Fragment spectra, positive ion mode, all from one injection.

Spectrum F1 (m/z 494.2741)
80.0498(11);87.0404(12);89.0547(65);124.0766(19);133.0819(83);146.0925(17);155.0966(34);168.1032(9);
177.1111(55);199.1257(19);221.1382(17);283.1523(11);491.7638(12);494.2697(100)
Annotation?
Best ion formula, uncertain: C26H40NO8+. Another ion of the same compound would help confirm this. RT 175 s.

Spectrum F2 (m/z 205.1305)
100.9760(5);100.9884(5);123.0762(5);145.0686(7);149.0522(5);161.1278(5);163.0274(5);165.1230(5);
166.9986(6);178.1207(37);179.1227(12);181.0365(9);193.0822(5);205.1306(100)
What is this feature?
Ion formula C10H18N2NaO+; adduct and structure open. A better scan would help confirm this. RT 179 s.

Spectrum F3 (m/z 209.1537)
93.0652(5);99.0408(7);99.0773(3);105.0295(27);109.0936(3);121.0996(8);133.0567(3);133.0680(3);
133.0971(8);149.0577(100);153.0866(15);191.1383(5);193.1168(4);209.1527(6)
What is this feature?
Best ion formula, uncertain: C13H21O2+. Some main peaks are unassigned, so the spectrum may be mixed. RT 184 s.

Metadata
Species: Homo sapiens
Acquired on: maXis
Clinical group: healthy
Material: skin
Project: DrugMetabolism
Accession: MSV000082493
